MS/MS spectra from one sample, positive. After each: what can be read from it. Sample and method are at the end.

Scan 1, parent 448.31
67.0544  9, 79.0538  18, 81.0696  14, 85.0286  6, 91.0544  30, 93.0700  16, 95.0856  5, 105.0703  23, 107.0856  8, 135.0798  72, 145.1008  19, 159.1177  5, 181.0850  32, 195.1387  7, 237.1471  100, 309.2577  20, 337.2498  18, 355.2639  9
Low-mass fragments fit 145.1008 C11H13+, 107.0856 C8H11+, 105.0703 C8H9+, 95.0856 C7H11+, 93.0700 C7H9+, 91.0544 C7H7+, 85.0286 C4H5O2+, 81.0696 C6H9+, 79.0538 C6H7+, 67.0544 C5H7+. Retention time: 239 s.

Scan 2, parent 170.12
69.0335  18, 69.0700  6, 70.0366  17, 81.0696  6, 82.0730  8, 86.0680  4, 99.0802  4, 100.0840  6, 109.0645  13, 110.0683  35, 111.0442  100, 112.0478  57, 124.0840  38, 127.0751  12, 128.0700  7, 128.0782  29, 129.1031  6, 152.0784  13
Unknown. Retention time: 239 s.

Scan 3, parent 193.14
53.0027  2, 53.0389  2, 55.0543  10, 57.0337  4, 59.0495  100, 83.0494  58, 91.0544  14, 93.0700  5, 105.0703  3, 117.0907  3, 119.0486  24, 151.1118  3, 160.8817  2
No annotation. Retention time: 239 s.

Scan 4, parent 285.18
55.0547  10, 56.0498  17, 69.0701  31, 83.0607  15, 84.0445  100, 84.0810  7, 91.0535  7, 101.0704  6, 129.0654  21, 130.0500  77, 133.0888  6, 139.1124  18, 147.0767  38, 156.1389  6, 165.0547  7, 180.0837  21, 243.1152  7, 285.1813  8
Low-mass fragments fit 147.0767 C5H11N2O3+, 130.0500 C5H8NO3+, 129.0654 C5H9N2O2+, 84.0810 C5H10N+, 84.0445 C4H6NO+, 83.0607 C4H7N2+, 69.0701 C5H9+, 56.0498 C3H6N+, 55.0547 C4H7+. Retention time: 241 s.

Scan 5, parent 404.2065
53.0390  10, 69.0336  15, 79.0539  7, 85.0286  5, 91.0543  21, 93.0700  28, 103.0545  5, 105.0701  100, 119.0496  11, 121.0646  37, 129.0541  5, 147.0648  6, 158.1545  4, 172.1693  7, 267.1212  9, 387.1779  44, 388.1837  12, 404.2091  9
Low-mass fragments fit 172.1693 C10H22NO+, 121.0646 C8H9O+, 105.0701 C8H9+, 93.0700 C7H9+, 91.0543 C7H7+, 85.0286 C4H5O2+, 79.0539 C6H7+, 69.0336 C4H5O+, 53.0390 C4H5+. Retention time: 241 s.

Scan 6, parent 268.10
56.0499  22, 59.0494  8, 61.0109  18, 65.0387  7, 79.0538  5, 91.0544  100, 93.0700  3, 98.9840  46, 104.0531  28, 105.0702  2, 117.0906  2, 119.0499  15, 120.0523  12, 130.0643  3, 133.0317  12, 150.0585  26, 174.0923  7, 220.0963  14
Low-mass fragments fit 91.0544 C7H7+, 79.0538 C6H7+, 65.0387 C5H5+, 59.0494 C3H7O+, 56.0499 C3H6N+. Retention time: 241 s.

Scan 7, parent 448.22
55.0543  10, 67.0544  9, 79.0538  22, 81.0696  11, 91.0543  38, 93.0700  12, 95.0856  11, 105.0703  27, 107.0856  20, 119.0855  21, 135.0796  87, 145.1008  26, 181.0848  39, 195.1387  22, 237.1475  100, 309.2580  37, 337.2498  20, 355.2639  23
Low-mass fragments fit 145.1008 C11H13+, 119.0855 C9H11+, 107.0856 C8H11+, 105.0703 C8H9+, 95.0856 C7H11+, 93.0700 C7H9+, 91.0543 C7H7+, 81.0696 C6H9+, 79.0538 C6H7+, 67.0544 C5H7+, 55.0543 C4H7+. Retention time: 239 s.

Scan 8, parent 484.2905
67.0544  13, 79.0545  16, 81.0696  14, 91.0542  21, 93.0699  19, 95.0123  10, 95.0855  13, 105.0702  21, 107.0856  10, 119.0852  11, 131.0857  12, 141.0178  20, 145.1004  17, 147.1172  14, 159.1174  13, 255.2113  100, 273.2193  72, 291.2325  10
Low-mass fragments fit 159.1174 C12H15+, 147.1172 C11H15+, 131.0857 C10H11+, 119.0852 C9H11+, 107.0856 C8H11+, 105.0702 C8H9+, 95.0855 C7H11+, 95.0123 C5H3O2+, 93.0699 C7H9+, 91.0542 C7H7+, 81.0696 C6H9+, 79.0545 C6H7+, 67.0544 C5H7+. Retention time: 242 s.

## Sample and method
Organism: Homo sapiens
Mass spectrometer: Q Exactive
Run details: material: urine; clinical group: resistant hypertension patients; smoking: NonSmoker; extract: chloroform/methanol/water (1:3:1); method: pHILIC, Q Exactive, positive mode MS/MS
Dataset: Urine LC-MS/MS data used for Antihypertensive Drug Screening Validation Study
